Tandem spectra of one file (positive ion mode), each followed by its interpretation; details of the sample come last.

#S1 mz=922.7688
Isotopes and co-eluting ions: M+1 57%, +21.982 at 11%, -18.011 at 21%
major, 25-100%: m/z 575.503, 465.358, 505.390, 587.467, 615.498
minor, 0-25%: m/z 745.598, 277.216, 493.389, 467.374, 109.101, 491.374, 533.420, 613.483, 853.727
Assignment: Low-mass fragments fit 109.101 C8H13+. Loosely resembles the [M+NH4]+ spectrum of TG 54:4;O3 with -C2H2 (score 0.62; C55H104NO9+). Observed at 520 s. Energy setting: 35.

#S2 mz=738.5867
major, 25-100%: m/z 482.385 [C28H52NO5+], 465.357 [C28H49O5+], 170.118 [C9H16NO2+], 603.535 [C39H71O4+], 493.389 [C30H53O5+], 339.290 [C21H39O3+], 549.488 [C35H65O4+], 439.306 [C25H43O6+], 551.503 [C35H67O4+]
minor, 0-25%: m/z 439.342 [C26H47O5+], 95.086 [C7H11+], 109.101 [C8H13+], 467.374 [C28H51O5+], 523.472 [C33H63O4+]
Assignment: Ion formula probably C43H80NO8+. This scan alone may not settle the call. (p = 0.90) The spectrum may be mixed. Observed at 520 s. Energy setting: 35.

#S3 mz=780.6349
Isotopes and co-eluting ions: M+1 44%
major, 25-100%: m/z 227.128 [C12H19O4+], 507.368 [C30H51O6+], 745.598 [C46H81O7+ (H2O + NH3 lost)], 575.503 [C37H67O4+], 483.368 [C28H51O6+], 481.353 [C28H49O6+], 509.384 [C30H53O6+]
minor, 0-25%: m/z 489.358, 125.096 [C8H13O+], 189.112 [C9H17O4+], 97.101 [C7H13+], 95.085 [C7H11+], 107.085 [C8H11+], 109.101 [C8H13+]
Assignment: Ion formula probably C46H86NO8+. Observed at 520 s. Energy setting: 35.

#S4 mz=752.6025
major, 25-100%: m/z 603.535 [C39H71O4+], 339.290 [C21H39O3+], 717.603, 453.322 [C26H45O6+], 479.374 [C29H51O5+], 575.504 [C37H67O4+]
minor, 0-25%: m/z 313.274 [C19H37O3+], 481.388 [C29H53O5+], 453.358 [C27H49O5+], 95.085 [C7H11+], 455.374 [C27H51O5+], 97.101 [C7H13+], 337.274 [C21H37O3+], 265.253 [C18H33O+]
Assignment: Ion formula probably C44H82NO8+. The spectrum may be mixed. Observed at 521 s. Energy setting: 35.

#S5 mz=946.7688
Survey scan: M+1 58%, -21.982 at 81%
major, 25-100%: m/z 277.216 [C18H29O2+], 615.499 [C39H67O5+], 629.478 [C39H65O6+], 617.514 [C39H69O5+], 613.483 [C39H65O5+], 601.519 [C39H69O4+], 95.085 [C7H11+], 293.211 [C18H29O3+], 830.620, 700.485, 631.493 [C39H67O6+], 121.101, 816.604
minor, 0-25%: m/z 135.117 [C10H15+]
Assignment: Ion formula probably C57H104NO9+. Observed at 521 s. Energy setting: 35.

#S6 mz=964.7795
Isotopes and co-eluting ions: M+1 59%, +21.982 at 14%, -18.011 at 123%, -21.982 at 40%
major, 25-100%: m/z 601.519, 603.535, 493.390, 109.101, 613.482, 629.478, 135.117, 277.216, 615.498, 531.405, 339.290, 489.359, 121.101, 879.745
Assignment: Low-mass fragments fit 135.117 C10H15+, 109.101 C8H13+. Observed at 521 s. Energy setting: 35.

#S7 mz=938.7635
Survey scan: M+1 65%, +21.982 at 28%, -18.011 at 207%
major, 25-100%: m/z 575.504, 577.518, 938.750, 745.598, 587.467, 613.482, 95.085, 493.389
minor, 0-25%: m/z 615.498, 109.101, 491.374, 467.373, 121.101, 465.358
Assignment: Low-mass fragments fit 109.101 C8H13+, 95.085 C7H11+. Observed at 522 s. Energy setting: 35.

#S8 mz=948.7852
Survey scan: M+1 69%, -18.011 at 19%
major, 25-100%: m/z 601.520 [C39H69O4+], 613.484, 879.745, 493.390, 277.217 [C18H29O2+], 491.375, 95.086 [C7H11+], 615.499 [C39H67O5+], 631.494 [C39H67O6+], 531.406 [C33H55O5+], 617.513 [C39H69O5+], 109.101 [C8H13+], 339.291 [C21H39O3+], 603.535 [C39H71O4+]
Assignment: Ion formula probably C57H106NO9+. (p = 0.69). Observed at 522 s. Energy setting: 35.

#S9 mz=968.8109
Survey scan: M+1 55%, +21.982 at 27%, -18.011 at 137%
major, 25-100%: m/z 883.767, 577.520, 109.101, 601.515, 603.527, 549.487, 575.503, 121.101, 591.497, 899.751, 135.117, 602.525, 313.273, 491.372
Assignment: Low-mass fragments fit 135.117 C10H15+, 109.101 C8H13+. Observed at 522 s. Energy setting: 35.

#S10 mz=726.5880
major, 25-100%: m/z 577.524 [C40H67NO+•], 89.060, 133.087, 313.276 [C22H35N+•]
minor, 0-25%: m/z 453.325, 427.309, 177.113, 339.293 [C24H37N+•], 83.086 [C6H11+], 95.086 [C7H11+], 97.102 [C7H13+], 85.101 [C6H13+], 87.044 [C4H7O2+], 103.087
Assignment: Ion formula C42H80NO8+; adduct and structure open. Class: Glycerolipids. This scan alone may not settle the call. (p = 0.91) The spectrum may be mixed. Observed at 522 s. Energy setting: 35.

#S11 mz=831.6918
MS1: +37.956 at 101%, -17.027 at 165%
major, 25-100%: m/z 184.073 [C5H15NO4P+]
minor, 0-25%: m/z 125.000 [C2H6O4P+], 95.085 [C7H11+], 177.091, 548.478, 598.490, 135.117, 577.516, 255.120, 578.522, 575.391, 531.404, 565.880, 597.134
Assignment: Likely formula C47H95N2O7P ([M+H]+, ion C47H96N2O7P+). This scan alone may not settle the call. (p = 0.77). Observed at 522 s. Energy setting: 35.

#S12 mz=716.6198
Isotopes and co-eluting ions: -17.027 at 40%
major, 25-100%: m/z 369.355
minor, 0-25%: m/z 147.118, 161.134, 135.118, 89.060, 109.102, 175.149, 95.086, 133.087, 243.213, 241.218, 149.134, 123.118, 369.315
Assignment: Low-mass fragments fit 109.102 C8H13+, 89.060 C4H9O2+. Observed at 522 s. Energy setting: 35.

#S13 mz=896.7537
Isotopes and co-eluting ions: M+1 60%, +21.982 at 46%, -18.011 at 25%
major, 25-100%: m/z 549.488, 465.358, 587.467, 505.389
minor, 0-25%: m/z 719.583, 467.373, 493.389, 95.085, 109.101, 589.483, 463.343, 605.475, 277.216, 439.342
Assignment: Low-mass fragments fit 109.101 C8H13+, 95.085 C7H11+. Observed at 523 s. Energy setting: 35.

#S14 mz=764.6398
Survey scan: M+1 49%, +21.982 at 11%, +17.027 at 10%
major, 25-100%: m/z 508.400 [C30H54NO5+], 170.118 [C9H16NO2+], 482.384 [C28H52NO5+], 577.519 [C37H69O4+], 465.358 [C28H49O5+], 491.373 [C30H51O5+], 493.389 [C30H53O5+]
minor, 0-25%: m/z 519.404 [C32H55O5+], 107.085 [C8H11+], 549.488 [C35H65O4+], 125.096 [C8H13O+], 95.085 [C7H11+], 142.123 [C8H16NO+], 575.504 [C37H67O4+]
Assignment: Likely formula C46H85NO7 ([M+H]+, ion C46H86NO7+). Class: Glycerolipids. (p = 0.82). Observed at 523 s. Energy setting: 35.
Possible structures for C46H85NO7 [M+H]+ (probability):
  CCCCCCCCC=CCCCCCCCC(=O)OC(COC(=O)CCCCCCCCCCCCCCC)COC(=O)CCCCCCCC(N)=O (in silico), p=0.08
  CCCCCCCCC=CCCCCCCCC(=O)OCC(COC(=O)CCCCCCCCCCCCCCC)OC(=O)CCCCCCCC(N)=O (in silico), p=0.05
  CCCCCCCCC=CCCCCCCCC(=O)OCC(COC(=O)CCCCCCCC(N)=O)OC(=O)CCCCCCCCCCCCCCC (in silico), p=0.03
  other, p=0.84

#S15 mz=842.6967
major, 25-100%: m/z 109.101 [C8H13+], 577.518 [C37H69O4+], 95.085 [C7H11+], 89.060, 533.412, 576.507, 133.086, 339.289 [C21H39O3+], 506.396 [C27H57NO5P+], 550.493 [C31H69NO4P+], 551.497, 93.070 [C7H9+], 579.527, 224.164 [C13H22NO2+]
Assignment: Ion formula probably C49H97NO7P+. This scan alone may not settle the call. (p = 0.58). Observed at 524 s. Energy setting: 35.

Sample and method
Source: Homo sapiens
MS platform: Obitrap ID-X Tribrid
This injection: decomposition stage: Fresh; method: reversed-phase C18, positive ESI, lipidomics; time: 2-10 days (fresh, pre-placement); clinical group: deceased body donor; material: tibial bone
Project: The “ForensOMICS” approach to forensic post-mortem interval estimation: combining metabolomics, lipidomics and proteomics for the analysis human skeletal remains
